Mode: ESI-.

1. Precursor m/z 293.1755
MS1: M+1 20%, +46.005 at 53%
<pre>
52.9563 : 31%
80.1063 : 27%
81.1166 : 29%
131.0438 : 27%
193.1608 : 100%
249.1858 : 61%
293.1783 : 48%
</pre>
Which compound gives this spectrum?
Composition C17H25O4-; not identified further. This scan alone may not settle the call. RT 7.2 min. Energy setting: 30.

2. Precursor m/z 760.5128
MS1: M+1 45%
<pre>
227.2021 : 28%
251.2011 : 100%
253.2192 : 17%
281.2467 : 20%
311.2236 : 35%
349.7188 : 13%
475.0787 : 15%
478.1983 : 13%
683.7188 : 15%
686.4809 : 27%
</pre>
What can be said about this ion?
Probably PC 30:2, C38H72NO8P, as [M+CH3COO]-. This scan alone may not settle the call. Estimated probability 0.83. RT 7.2 min. Energy setting: 30.
Peak formulas, by exact mass: m/z 227.2021 C14H27O2- | m/z 251.2011 C16H27O2- | m/z 311.2236 C18H31O4- | m/z 478.1983 C21H35O10P-•

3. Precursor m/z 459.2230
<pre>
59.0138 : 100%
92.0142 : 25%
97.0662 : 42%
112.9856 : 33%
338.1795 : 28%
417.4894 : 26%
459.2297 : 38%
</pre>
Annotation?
Composition C22H35O10-; not identified further. This scan alone may not settle the call. Estimated probability 0.91. The spectrum may be mixed. RT 7.2 min. Energy setting: 30.
Peak formulas, by exact mass: m/z 59.0138 C2H3O2- | m/z 97.0662 C6H9O-

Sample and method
Acquired on: Thermo Orbitrap ID-X Tribrid
Method: negative mode lipidomics, C18
Run type: pooled QC
This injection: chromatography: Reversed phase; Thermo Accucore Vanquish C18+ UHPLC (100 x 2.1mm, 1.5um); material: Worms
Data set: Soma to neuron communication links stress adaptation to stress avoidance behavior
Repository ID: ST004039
